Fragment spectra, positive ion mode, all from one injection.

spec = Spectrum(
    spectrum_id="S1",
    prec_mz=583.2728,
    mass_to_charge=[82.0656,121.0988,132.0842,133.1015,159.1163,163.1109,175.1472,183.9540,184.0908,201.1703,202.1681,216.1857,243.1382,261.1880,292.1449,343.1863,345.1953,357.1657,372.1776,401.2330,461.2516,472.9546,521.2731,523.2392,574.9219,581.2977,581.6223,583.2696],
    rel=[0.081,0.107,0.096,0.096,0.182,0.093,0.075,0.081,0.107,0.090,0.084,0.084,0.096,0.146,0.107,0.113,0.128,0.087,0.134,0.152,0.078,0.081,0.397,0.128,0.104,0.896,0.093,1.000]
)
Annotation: Ion formula probably C27H44NaO12+. A better scan would help confirm this. Eluted at 328 s.

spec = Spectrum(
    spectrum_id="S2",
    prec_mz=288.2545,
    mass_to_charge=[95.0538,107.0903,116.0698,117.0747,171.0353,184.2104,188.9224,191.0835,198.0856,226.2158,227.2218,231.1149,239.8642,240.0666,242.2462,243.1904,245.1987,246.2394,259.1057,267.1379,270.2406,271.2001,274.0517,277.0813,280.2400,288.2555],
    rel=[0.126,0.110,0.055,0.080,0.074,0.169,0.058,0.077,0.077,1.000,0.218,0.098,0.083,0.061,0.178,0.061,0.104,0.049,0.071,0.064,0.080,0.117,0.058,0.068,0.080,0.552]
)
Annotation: By mass alone: 116.0698 C5H10NO2+. Formula candidates: C16H34NO3+ (score 0.63, explains 29%). The first would be C16H33NO3 as [M+H]+. Eluted at 318 s.

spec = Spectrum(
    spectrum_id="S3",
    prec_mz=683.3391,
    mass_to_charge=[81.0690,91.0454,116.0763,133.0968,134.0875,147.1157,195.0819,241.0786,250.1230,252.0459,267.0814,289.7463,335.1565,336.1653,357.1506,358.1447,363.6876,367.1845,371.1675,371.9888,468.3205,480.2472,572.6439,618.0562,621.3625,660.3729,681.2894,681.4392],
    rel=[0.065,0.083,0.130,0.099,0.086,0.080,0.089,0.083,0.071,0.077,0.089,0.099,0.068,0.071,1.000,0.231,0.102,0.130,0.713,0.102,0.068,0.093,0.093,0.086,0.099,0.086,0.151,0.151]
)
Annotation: By mass alone: 133.0968 C5H13N2O2+, 81.0690 C6H9+. Eluted at 324 s.

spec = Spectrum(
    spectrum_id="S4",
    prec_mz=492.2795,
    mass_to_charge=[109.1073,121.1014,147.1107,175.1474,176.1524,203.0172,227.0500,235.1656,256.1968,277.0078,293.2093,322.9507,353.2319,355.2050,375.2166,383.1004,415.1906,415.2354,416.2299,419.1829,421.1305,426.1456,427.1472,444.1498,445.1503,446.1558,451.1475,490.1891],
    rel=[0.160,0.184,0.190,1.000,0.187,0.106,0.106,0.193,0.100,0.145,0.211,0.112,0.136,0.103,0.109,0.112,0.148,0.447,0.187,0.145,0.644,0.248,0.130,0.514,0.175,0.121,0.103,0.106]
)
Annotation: Ion formula C23H42NO10+; adduct and structure open. A better scan would help confirm this. Much of the strong signal is not assigned to this ion. Eluted at 325 s.

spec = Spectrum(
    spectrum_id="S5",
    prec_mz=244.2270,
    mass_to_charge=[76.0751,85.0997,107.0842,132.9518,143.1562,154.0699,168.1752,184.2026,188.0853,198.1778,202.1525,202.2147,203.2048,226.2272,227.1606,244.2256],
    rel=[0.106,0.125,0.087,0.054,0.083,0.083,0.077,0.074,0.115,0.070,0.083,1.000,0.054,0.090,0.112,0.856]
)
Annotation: Ion formula C14H30NO2+; adduct and structure open. A better scan would help confirm this. Eluted at 317 s.

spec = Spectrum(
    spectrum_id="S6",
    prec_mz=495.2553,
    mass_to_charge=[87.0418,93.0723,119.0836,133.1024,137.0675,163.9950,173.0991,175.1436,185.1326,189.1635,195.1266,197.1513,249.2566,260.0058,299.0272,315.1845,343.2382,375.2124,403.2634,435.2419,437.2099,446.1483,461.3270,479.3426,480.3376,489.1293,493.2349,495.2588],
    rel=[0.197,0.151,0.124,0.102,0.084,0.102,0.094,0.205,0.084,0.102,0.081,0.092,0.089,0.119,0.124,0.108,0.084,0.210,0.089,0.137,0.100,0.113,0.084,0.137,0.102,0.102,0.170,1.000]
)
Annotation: Ion formula probably C24H40NaO9+. A better scan would help confirm this. Eluted at 320 s.

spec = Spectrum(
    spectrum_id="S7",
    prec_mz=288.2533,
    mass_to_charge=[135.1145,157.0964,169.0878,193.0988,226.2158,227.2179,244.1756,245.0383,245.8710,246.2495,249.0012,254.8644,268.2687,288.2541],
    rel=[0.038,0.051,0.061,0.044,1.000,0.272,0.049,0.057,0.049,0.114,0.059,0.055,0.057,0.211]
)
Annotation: Ion formula probably C16H34NO3+. A better scan would help confirm this. Eluted at 318 s.

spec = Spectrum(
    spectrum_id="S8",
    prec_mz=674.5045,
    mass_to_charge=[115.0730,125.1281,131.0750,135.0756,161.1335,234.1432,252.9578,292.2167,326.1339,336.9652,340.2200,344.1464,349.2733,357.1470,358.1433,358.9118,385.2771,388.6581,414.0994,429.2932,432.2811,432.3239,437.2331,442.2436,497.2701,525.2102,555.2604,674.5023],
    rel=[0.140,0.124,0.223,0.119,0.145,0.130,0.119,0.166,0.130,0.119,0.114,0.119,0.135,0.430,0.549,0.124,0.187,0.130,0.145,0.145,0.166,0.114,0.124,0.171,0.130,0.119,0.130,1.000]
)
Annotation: Ion formula probably C33H72NO12+. A better scan would help confirm this. Eluted at 316 s.

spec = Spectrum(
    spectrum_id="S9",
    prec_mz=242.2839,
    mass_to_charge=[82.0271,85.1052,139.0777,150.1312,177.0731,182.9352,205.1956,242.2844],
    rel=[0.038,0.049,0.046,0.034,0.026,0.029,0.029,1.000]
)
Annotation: Ion formula probably C16H36N+. Eluted at 322 s.

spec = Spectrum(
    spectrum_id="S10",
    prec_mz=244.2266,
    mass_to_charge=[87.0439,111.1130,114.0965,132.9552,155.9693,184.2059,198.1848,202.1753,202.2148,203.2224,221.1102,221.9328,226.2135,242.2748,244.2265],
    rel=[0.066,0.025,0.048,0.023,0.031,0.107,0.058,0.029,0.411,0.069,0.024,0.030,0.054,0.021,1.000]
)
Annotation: Losses from the precursor: C2H2O to 202.2148, C2H6O to 198.1848, C2H4O2 to 184.2059. Ion C14H30NO2+, likely [M+H]+ of C14H29NO2; structure open. A better scan would help confirm this. Eluted at 315 s.

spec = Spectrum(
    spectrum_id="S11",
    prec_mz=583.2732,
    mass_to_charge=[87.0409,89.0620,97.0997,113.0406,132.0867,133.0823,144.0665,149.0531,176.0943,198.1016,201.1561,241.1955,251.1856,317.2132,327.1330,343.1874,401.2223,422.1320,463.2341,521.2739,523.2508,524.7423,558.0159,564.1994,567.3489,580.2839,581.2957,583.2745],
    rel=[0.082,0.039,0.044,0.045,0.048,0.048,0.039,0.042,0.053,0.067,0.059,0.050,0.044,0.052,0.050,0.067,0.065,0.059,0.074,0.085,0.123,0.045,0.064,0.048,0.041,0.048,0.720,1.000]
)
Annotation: Losses from the precursor: C2H4O2 to 523.2508. Ion formula probably C27H44NaO12+. A better scan would help confirm this. Eluted at 329 s.

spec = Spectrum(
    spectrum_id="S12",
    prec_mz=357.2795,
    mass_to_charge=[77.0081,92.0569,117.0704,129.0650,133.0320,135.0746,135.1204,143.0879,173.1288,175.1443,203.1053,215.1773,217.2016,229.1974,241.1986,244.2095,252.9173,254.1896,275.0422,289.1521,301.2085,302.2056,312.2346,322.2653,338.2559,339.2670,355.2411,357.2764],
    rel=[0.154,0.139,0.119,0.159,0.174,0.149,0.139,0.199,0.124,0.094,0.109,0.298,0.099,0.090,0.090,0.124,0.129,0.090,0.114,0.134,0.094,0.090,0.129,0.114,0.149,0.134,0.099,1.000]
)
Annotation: Losses from the precursor: H2O to 339.2670. Ion formula probably C24H37O2+. Eluted at 323 s.

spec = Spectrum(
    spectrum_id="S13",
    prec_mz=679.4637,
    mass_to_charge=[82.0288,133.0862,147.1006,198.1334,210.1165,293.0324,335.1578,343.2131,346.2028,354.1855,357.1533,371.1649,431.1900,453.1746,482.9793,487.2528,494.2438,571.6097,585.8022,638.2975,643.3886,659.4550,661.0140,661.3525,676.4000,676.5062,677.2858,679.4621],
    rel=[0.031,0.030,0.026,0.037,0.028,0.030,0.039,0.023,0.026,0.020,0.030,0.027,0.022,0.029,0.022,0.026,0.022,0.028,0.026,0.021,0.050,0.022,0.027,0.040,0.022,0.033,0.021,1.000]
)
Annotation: Ion formula probably C33H68NaO12+. This ion alone may not settle the call. Eluted at 316 s.

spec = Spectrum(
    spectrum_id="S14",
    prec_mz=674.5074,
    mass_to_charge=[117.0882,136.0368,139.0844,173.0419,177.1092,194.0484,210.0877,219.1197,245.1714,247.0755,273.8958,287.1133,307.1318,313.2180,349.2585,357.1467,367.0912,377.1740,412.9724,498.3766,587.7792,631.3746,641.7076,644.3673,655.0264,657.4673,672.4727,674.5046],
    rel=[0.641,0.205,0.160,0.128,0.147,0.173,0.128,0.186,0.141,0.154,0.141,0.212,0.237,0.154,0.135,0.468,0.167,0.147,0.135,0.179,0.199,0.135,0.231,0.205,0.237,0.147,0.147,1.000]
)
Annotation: Ion formula C33H72NO12+; adduct and structure open. A better scan would help confirm this. Much of the strong signal is not assigned to this ion. Eluted at 318 s.

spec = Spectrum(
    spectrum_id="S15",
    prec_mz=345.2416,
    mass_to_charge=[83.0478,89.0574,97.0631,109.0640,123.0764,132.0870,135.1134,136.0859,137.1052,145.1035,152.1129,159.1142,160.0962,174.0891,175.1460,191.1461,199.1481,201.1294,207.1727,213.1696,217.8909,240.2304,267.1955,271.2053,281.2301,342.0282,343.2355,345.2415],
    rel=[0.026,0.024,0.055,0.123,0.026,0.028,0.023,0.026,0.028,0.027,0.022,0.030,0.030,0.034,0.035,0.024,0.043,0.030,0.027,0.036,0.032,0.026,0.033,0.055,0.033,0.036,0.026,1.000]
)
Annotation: Losses from the precursor: C6H6 to 267.1955. Ion C22H33O3+, likely [M+H]+ of C22H32O3; structure open. Eluted at 318 s.

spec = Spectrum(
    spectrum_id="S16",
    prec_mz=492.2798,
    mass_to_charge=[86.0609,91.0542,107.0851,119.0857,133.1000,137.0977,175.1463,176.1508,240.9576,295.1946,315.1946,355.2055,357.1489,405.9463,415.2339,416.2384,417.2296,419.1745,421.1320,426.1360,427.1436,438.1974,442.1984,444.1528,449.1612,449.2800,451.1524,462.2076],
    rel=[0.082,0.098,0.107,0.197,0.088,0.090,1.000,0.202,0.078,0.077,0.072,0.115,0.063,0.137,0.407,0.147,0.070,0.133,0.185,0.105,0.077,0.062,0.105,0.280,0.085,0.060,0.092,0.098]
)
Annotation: Ion formula C23H42NO10+; adduct and structure open. A better scan would help confirm this. Much of the strong signal is not assigned to this ion. Eluted at 326 s.

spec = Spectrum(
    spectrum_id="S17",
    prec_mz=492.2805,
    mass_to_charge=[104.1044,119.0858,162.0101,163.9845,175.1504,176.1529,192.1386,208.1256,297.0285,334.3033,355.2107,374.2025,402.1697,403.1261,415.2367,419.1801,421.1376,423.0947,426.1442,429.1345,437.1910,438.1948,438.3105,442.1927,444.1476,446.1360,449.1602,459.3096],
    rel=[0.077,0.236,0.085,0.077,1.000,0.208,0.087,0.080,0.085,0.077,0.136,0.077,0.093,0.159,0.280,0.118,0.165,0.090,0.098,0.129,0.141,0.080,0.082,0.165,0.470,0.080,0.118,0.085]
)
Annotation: Ion formula probably C23H42NO10+. A better scan would help confirm this. Much of the strong signal is not assigned to this ion. Eluted at 327 s.

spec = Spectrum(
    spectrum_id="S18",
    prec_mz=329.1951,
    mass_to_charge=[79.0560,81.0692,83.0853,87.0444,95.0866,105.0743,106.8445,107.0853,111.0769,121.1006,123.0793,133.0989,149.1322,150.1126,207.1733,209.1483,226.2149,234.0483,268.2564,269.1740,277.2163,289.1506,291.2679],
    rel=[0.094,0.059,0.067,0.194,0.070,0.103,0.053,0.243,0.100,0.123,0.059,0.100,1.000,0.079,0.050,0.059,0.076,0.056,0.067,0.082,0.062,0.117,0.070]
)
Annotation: Losses from the precursor: C6H12O6 to 149.1322. Ion formula probably C17H29O6+. Eluted at 315 s.
Possible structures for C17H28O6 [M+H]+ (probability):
- 2-(1-adamantylmethoxy)-6-(hydroxymethyl)oxane-3,4,5-triol, OCC1OC(OCC23CC4CC(CC(C4)C2)C3)C(O)C(O)C1O, p=14%
- other, p=86%

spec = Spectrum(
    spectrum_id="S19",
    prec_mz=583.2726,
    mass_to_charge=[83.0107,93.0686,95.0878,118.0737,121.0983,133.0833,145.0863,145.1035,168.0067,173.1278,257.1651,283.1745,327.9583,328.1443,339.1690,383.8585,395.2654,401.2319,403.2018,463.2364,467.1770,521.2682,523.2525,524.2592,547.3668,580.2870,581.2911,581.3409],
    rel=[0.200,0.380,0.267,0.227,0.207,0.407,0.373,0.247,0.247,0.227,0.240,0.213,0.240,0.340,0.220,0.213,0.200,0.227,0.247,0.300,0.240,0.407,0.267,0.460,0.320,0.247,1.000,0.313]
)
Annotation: Losses from the precursor: C2H4O2 to 523.2525. By mass alone: 145.0863 C7H13O3+. Eluted at 327 s.

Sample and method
Sample origin: Homo sapiens
MS platform: maXis
Study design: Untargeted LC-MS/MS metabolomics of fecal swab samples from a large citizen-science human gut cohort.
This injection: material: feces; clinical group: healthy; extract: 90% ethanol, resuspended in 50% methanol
Title: AmericanGut3K dataset
